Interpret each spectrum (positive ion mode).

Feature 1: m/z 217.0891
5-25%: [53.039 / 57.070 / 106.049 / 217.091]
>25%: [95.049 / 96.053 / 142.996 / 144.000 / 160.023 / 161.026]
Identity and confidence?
Probably not a sample metabolite as such: magnesium adduct ion, MgC4H16N3O4Na+. RT 7.1 min. Energy setting: 30.

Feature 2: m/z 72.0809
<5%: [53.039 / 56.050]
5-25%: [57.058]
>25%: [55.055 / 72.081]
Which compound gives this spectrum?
Likely formula C4H9N ([M+H]+, ion C4H10N+). RT 7.1 min. Energy setting: 30.
Chance of each structure: 0.25 Pyrrolidine, C1CCNC1 as [M+H]+; 0.05 1-amino-2-methylpropan-2-ol, CC(C)(O)CN as [M+H-H2O]+; 0.70 not listed
Fragment ions: 72.081 C4H10N+ (precursor); 55.055 C4H7+ (NH3 lost)

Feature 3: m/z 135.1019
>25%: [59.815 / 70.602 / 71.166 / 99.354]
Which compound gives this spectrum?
Ion formula C6H15O3+; adduct and structure open. This scan alone may not settle the call. Some main peaks are unassigned, so the spectrum may be mixed. RT 7.1 min. Energy setting: 30.

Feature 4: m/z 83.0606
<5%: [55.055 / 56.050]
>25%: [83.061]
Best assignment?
Likely formula C4H6N2 ([M+H]+, ion C4H7N2+). RT 7.1 min. Energy setting: 30.
Chance of each structure for C4H6N2 [M+H]+: 0.35 Fomepizole, Cc1cn[nH]c1; 0.05 4-methylimidazole, Cc1cnc[nH]1; 0.04 N-methylpyrazole, Cn1cccn1; 0.03 5-methyl-1H-pyrazole, Cc1ccn[nH]1; 0.03 1-Methylimidazole, Cn1ccnc1; 0.50 not listed
Fragment ions: 83.061 C4H7N2+ (precursor); 56.050 C3H6N+ (HCN lost)

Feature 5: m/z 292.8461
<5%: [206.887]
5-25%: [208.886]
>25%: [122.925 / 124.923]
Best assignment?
Likely inorganic or metal-containing ion. RT 7.1 min. Energy setting: 30.

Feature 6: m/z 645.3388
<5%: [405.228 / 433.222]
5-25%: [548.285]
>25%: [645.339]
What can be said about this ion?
Tentatively CC(C)C(NC(=O)C1CCCN1)C(=O)NC(C(=O)NC(C(=O)N1CCCC1C(=O)N1CCCC1C(=O)O)C(C)C)C(C)C or a related isomer (C30H50N6O7, [M+K]+). Another ion of the same compound would help confirm this. RT 7.1 min. Energy setting: 30.
Fragment ions: 645.339 C30H50KN6O7+ (precursor); 548.285 C25H43KN5O6+ (C5H7NO lost)

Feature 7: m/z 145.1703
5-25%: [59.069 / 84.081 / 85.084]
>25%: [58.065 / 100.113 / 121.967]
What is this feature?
Best ion formula, uncertain: C8H21N2+. The spectrum may be mixed. RT 7.1 min. Energy setting: 30.

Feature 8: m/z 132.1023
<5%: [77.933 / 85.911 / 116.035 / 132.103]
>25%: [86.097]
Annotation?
Likely formula C6H13NO2 ([M+H]+, ion C6H14NO2+). RT 7.2 min. Energy setting: 30.
Chance of each structure for C6H13NO2 [M+H]+: 0.27 Isoleucine, CCC(C)C(N)C(=O)O; 0.07 Leucine, CC(C)CC(N)C(=O)O; 0.66 not listed
Fragment ions: 132.103 C6H14NO2+ (precursor); 86.097 C5H12N+ (CH2O2 lost)

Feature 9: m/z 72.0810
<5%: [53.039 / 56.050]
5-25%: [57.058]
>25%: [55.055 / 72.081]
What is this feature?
Ion formula C4H10N+; adduct and structure open. RT 7.2 min. Energy setting: 30.
Fragment ions: 72.081 C4H10N+ (precursor); 55.055 C4H7+ (NH3 lost)

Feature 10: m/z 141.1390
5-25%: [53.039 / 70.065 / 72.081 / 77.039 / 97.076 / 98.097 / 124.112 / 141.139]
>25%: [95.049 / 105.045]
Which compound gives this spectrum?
Likely formula C8H16N2 ([M+H]+, ion C8H17N2+). Some main peaks are unassigned, so the spectrum may be mixed. The spectrum may be mixed. RT 7.2 min. Energy setting: 30.

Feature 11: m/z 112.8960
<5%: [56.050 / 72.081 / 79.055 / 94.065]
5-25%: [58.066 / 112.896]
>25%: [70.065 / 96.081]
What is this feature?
Unknown. The spectrum may be mixed. RT 7.2 min. Energy setting: 30.

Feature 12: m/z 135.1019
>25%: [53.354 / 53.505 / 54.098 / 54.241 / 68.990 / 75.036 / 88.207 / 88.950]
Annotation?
Likely formula C6H14O3 ([M+H]+, ion C6H15O3+). Some main peaks are unassigned, so the spectrum may be mixed. RT 7.2 min. Energy setting: 30.

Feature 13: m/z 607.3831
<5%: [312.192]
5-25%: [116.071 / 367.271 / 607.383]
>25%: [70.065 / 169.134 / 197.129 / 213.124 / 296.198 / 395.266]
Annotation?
Tentatively CC(C)C(NC(=O)C1CCCN1)C(=O)NC(C(=O)NC(C(=O)N1CCCC1C(=O)N1CCCC1C(=O)O)C(C)C)C(C)C or a related isomer (C30H50N6O7, [M+H]+). RT 7.2 min. Energy setting: 30.
Chance of each structure for C30H50N6O7 [M+H]+: 0.62 CC(C)C(NC(=O)C1CCCN1)C(=O)NC(C(=O)NC(C(=O)N1CCCC1C(=O)N1CCCC1C(=O)O)C(C)C)C(C)C; 0.38 not listed
Fragment ions: 607.383 C30H51N6O7+ (precursor); 395.266 C20H35N4O4+; 367.271 C19H35N4O3+; 312.192 C15H26N3O4+; 296.198 C15H26N3O3+; 213.124 C10H17N2O3+; 197.129 C10H17N2O2+; 169.134 C9H17N2O+; 116.071 C5H10NO2+; 70.065 C4H8N+

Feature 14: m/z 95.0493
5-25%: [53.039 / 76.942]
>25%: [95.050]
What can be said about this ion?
[M+H]+ of C6H6O; best candidate, uncertain: Phenol, Oc1ccccc1. This scan alone may not settle the call. RT 7.2 min. Energy setting: 30.
Chance of each structure for C6H6O [M+H]+: 0.64 Phenol, Oc1ccccc1; 0.03 bicyclo[2.2.0]hex-5-en-2-one, O=C1CC2C=CC12; 0.33 not listed
Fragment ions: 95.050 C6H7O+ (precursor); 53.039 C4H5+ (C2H2O lost)

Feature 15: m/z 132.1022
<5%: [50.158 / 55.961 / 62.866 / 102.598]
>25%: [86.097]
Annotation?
Likely formula C6H13NO2 ([M+H]+, ion C6H14NO2+). This scan alone may not settle the call. RT 7.2 min. Energy setting: 30.
Chance of each structure for C6H13NO2 [M+H]+: 0.25 Isoleucine, CCC(C)C(N)C(=O)O; 0.05 Leucine, CC(C)CC(N)C(=O)O; 0.70 not listed
Fragment ions: 86.097 C5H12N+ (CH2O2 lost)

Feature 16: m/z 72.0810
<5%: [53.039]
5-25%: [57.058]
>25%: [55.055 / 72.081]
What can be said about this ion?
Ion formula C4H10N+; adduct and structure open. RT 7.2 min. Energy setting: 30.
Fragment ions: 72.081 C4H10N+ (precursor); 55.055 C4H7+ (NH3 lost)

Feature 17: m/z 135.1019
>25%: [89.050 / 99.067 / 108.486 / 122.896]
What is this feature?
Likely formula C6H14O3 ([M+H]+, ion C6H15O3+). Some main peaks are unassigned, so the spectrum may be mixed. RT 7.2 min. Energy setting: 30.

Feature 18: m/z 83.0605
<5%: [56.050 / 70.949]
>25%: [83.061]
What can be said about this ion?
Likely formula C4H6N2 ([M+H]+, ion C4H7N2+). RT 7.2 min. Energy setting: 30.
Chance of each structure for C4H6N2 [M+H]+: 0.21 Fomepizole, Cc1cn[nH]c1; 0.06 1-Methylimidazole, Cn1ccnc1; 0.73 not listed
Fragment ions: 83.061 C4H7N2+ (precursor); 56.050 C3H6N+ (HCN lost)

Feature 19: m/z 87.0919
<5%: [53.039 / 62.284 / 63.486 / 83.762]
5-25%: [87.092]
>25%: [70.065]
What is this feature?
Likely formula C4H10N2 ([M+H]+, ion C4H11N2+). This scan alone may not settle the call. RT 7.2 min. Energy setting: 30.
Chance of each structure for C4H10N2 [M+H]+: 0.12 2-methylcyclopropane-1,1-diamine, CC1CC1(N)N; 0.08 1-imino-2-methylpropan-2-amine, CC(C)(N)C=N; 0.05 but-3-ene-1,1-diamine, C=CCC(N)N; 0.04 2-methylpropanimidamide, CC(C)C(=N)N; 0.71 not listed
Fragment ions: 87.092 C4H11N2+ (precursor); 70.065 C4H8N+ (NH3 lost)

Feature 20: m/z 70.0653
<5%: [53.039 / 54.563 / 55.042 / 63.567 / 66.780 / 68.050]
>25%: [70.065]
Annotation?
Ion formula C4H8N+; adduct and structure open. RT 7.3 min. Energy setting: 30.

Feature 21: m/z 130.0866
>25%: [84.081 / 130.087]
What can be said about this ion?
Likely formula C6H11NO2 ([M+H]+, ion C6H12NO2+). This scan alone may not settle the call. RT 7.3 min. Energy setting: 30.
Chance of each structure for C6H11NO2 [M+H]+: 0.09 Pipecolic acid, O=C(O)C1CCCCN1; 0.03 cycloleucine, NC1(C(=O)O)CCCC1; 0.88 not listed
Fragment ions: 130.087 C6H12NO2+ (precursor); 84.081 C5H10N+ (CH2O2 lost)

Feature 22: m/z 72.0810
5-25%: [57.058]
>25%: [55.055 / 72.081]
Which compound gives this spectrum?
Best ion formula, uncertain: C4H10N+. RT 7.3 min. Energy setting: 30.
Fragment ions: 72.081 C4H10N+ (precursor); 55.055 C4H7+ (NH3 lost)

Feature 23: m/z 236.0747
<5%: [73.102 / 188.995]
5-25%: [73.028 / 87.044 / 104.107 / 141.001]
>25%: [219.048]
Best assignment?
Diphenylsulfone, O=S(=O)(c1ccccc1)c1ccccc1; C12H10O2S, [M+NH4]+. No standard was run. This scan alone may not settle the call. RT 7.3 min. Energy setting: 30.
Chance of each structure for C12H10O2S [M+NH4]+: 0.93 Diphenylsulfone, O=S(=O)(c1ccccc1)c1ccccc1; 0.07 not listed
Fragment ions: 219.048 C12H11O2S+ (NH3 lost); 141.001 C6H5O2S+ (C6H9N lost); 87.044 C4H7O2+ (C8H7NS lost); 73.028 C3H5O2+ (C9H9NS lost)

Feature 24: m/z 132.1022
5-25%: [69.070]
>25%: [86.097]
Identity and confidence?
Tentatively Isoleucine, CCC(C)C(N)C(=O)O or a related isomer (C6H13NO2, [M+H]+). Likely class: Carboxylic acids and derivatives. RT 7.3 min. Energy setting: 30.
Chance of each structure for C6H13NO2 [M+H]+: 0.53 Isoleucine, CCC(C)C(N)C(=O)O; 0.09 Leucine, CC(C)CC(N)C(=O)O; 0.03 Norleucine, CCCCC(N)C(=O)O; 0.35 not listed
Fragment ions: 86.097 C5H12N+ (CH2O2 lost); 69.070 C5H9+ (CH5NO2 lost)

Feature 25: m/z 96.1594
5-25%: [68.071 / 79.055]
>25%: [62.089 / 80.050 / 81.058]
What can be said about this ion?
Unknown. RT 7.3 min. Energy setting: 30.

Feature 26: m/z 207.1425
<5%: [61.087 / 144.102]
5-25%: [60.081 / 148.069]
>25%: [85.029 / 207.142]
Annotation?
Mass differences fit C3H9N to 148.069. RT 7.3 min. Energy setting: 30.

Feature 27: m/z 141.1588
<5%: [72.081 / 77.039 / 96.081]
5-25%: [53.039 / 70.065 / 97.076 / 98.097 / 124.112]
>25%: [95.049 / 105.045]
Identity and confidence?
Not annotated. The spectrum may be mixed. RT 7.3 min. Energy setting: 30.

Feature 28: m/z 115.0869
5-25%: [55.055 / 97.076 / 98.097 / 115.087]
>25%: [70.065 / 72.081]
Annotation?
Likely formula C5H10N2O ([M+H]+, ion C5H11N2O+). Likely class: Carboxylic acids and derivatives. The spectrum may be mixed. RT 7.3 min. Energy setting: 30.
Chance of each structure: 0.46 3-aminopiperidin-2-one, NC1CCCNC1=O as [M+H]+; 0.18 Ornithine, NCCCC(N)C(=O)O as [M+H-H2O]+; 0.36 not listed
Fragment ions: 115.087 C5H11N2O+ (precursor); 97.076 C5H9N2+ (H2O lost); 72.081 C4H10N+ (HNCO lost); 70.065 C4H8N+ (CH3NO lost); 55.055 C4H7+ (CH4N2O lost)

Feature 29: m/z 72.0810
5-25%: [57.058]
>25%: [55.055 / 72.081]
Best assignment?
Ion formula C4H10N+; adduct and structure open. RT 7.3 min. Energy setting: 30.
Fragment ions: 72.081 C4H10N+ (precursor); 55.055 C4H7+ (NH3 lost)

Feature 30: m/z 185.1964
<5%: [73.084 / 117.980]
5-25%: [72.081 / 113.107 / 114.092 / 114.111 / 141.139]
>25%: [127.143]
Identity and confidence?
Unassigned. RT 7.3 min. Energy setting: 30.

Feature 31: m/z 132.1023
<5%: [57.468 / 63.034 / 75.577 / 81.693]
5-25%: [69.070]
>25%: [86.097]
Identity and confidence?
Likely formula C6H13NO2 ([M+H]+, ion C6H14NO2+). RT 7.3 min. Energy setting: 30.
Chance of each structure for C6H13NO2 [M+H]+: 0.41 Isoleucine, CCC(C)C(N)C(=O)O; 0.17 Leucine, CC(C)CC(N)C(=O)O; 0.05 Norleucine, CCCCC(N)C(=O)O; 0.37 not listed
Fragment ions: 86.097 C5H12N+ (CH2O2 lost); 69.070 C5H9+ (CH5NO2 lost)

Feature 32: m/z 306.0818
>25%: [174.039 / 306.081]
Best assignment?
Best ion formula, uncertain: C10H13N5NaO5+. RT 7.4 min. Energy setting: 30.
Chance of each structure for C10H13N5O5 [M+Na]+: 0.48 Guanosine, Nc1nc2c(ncn2C2OC(CO)C(O)C2O)c(=O)[nH]1; 0.52 not listed
Fragment ions: 306.081 C10H13N5NaO5+ (precursor); 174.039 C5H5N5NaO+ (C5H8O4 lost)

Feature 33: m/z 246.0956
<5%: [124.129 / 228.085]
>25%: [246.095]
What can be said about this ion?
Ion formula C8H17NNaO6+; adduct and structure open. This scan alone may not settle the call. RT 7.4 min. Energy setting: 30.
Chance of each structure for C8H17NO6 [M+Na]+: 0.38 N-(1,3,4,5,6-pentahydroxyhexan-2-yl)acetamide, CC(=O)NC(CO)C(O)C(O)C(O)CO; 0.05 CCNCC(O)C(O)C(O)C(O)C(=O)O (in silico); 0.57 not listed
Fragment ions: 246.095 C8H17NNaO6+ (precursor); 228.085 C8H15NNaO5+ (H2O lost)

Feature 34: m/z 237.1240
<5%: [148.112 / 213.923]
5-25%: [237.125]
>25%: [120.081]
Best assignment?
Likely formula C12H16N2O3 ([M+H]+, ion C12H17N2O3+). RT 7.4 min. Energy setting: 30.
Fragment ions: 237.125 C12H17N2O3+ (precursor); 120.081 C8H10N+ (C4H7NO3 lost)

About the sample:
MS platform: Thermo Q Exactive Plus Orbitrap
Method: HILIC, positive mode
Run type: pooled QC
Run details: material: Jejunum
Title: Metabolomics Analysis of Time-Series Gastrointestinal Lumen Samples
